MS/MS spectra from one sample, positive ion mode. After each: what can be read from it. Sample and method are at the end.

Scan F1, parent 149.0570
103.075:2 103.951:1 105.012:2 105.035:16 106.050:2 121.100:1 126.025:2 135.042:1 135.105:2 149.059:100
Fragments with one fitting formula: 106.050 C3H8NO3+. No confident formula. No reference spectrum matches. Elutes at 97 s.

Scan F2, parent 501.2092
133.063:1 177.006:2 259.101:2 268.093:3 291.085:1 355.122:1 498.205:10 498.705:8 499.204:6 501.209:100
Ion formula probably C25H34NaO9+. This scan alone may not settle the call. Elutes at 179 s.

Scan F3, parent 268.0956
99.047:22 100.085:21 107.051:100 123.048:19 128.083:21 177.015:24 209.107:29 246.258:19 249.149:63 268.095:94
Ion formula probably C16H14NO3+. This scan alone may not settle the call. Elutes at 179 s.

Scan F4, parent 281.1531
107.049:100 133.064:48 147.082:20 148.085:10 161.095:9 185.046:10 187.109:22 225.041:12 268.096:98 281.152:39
The ion is C19H21O2+. This scan alone may not settle the call. Elutes at 180 s.

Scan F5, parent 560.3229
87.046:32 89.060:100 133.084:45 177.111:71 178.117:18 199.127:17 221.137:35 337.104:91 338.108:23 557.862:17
Ion formula probably C32H42N5O4+. Elutes at 202 s.
Assigned peaks: 337.104 C18H15N3O4+•

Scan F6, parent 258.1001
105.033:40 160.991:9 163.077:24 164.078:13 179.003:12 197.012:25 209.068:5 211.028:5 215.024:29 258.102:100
Likely calcium adduct ion: CaC10H20NO4+. Elutes at 231 s.

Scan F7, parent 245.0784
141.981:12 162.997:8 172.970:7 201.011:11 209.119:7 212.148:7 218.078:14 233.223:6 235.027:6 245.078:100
Ion formula probably C12H14NaO4+. This scan alone may not settle the call. Elutes at 269 s.

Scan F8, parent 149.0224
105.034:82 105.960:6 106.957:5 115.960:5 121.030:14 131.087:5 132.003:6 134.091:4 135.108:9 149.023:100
Ion formula probably C8H5O3+. This scan alone may not settle the call. Elutes at 270 s.
Assigned peaks: 149.023 precursor; 105.034 C7H5O+ loss of CO2

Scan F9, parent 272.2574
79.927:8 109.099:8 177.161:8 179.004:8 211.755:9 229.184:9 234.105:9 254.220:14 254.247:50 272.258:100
Ion formula probably C16H34NO2+. Elutes at 279 s.

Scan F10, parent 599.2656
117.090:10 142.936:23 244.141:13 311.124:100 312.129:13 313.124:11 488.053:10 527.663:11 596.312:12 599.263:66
No confident formula. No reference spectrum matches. Elutes at 311 s.

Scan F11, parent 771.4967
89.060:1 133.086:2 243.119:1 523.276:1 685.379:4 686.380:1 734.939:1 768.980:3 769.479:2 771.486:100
Fragments with one fitting formula: 133.086 C6H13O3+, 89.060 C4H9O2+. Possible markers: 133.086 (polyethylene glycol unit), 89.060 (polyethylene glycol unit). No confident formula. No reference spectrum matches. Elutes at 375 s.

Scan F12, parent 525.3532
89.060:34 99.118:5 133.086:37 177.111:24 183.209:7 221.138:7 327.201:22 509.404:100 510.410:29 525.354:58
Fragments with one fitting formula: 133.086 C6H13O3+, 99.118 C7H15+, 89.060 C4H9O2+. Possible markers: 133.086 (polyethylene glycol unit), 89.060 (polyethylene glycol unit). No confident formula. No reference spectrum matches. Elutes at 404 s.

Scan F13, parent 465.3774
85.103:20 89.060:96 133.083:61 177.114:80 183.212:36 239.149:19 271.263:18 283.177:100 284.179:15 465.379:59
The ion is C25H53O7+. This scan alone may not settle the call. Elutes at 407 s.

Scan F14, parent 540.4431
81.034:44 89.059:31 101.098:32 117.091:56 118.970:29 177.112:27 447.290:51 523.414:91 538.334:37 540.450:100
Precursor loses NH3 to 523.414. Fragments with one fitting formula: 117.091 C6H13O2+, 89.059 C4H9O2+, 81.034 C5H5O+. Possible markers: 89.059 (polyethylene glycol unit). No confident formula. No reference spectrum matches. Elutes at 420 s.

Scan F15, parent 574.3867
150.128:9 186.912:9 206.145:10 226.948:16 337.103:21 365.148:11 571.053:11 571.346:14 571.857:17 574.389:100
Fragments with one fitting formula: 150.128 C10H16N+. No confident formula. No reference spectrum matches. Elutes at 479 s.

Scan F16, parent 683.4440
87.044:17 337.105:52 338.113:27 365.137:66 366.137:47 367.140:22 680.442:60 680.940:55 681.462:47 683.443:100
Fragments with one fitting formula: 87.044 C4H7O2+. No confident formula. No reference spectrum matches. Elutes at 493 s.

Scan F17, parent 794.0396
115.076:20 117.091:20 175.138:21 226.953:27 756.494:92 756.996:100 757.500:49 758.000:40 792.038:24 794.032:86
Fragments with one fitting formula: 117.091 C6H13O2+. No confident formula. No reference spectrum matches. Elutes at 524 s.

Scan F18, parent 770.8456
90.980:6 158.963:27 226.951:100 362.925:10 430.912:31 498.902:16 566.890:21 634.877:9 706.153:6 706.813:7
Likely salt cluster ion: C11H7O18F6Na10+. This scan alone may not settle the call. Elutes at 629 s.

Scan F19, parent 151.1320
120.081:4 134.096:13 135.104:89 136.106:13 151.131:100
Ion formula probably C10H16N+. The selected precursor is its M+1 isotope peak. Elutes at 631 s.

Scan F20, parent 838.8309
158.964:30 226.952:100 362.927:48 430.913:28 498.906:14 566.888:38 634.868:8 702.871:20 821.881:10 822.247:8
Likely salt cluster ion: C9H8O17F12P2Na7+. This scan alone may not settle the call. Elutes at 641 s.

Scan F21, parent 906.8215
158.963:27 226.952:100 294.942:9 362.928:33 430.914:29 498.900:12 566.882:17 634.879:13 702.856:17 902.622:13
Likely salt cluster ion: C13H13O26Na14+. Elutes at 653 s.

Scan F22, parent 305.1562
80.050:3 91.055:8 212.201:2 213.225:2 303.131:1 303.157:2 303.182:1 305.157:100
Fragments with one fitting formula: 91.055 C7H7+, 80.050 C5H6N+. Possible markers: 91.055 (benzyl or tropylium). No confident formula. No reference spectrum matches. Elutes at 658 s.

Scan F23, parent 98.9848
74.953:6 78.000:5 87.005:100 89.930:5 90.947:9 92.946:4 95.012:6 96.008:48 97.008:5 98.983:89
No confident formula. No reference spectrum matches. Elutes at 678 s.

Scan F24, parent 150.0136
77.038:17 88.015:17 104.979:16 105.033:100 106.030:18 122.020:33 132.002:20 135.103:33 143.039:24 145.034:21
Precursor loses H2O to 132.002. Fragments with one fitting formula: 77.038 C6H5+. No confident formula. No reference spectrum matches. Elutes at 719 s.

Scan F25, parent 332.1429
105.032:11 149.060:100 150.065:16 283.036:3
Tentative formulas, best first: C11H23N3NaO7+ 0.15. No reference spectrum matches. Elutes at 777 s.

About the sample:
Source: Homo sapiens
Mass spectrometer: maXis
Material: feces
Project: Danone fermentation study
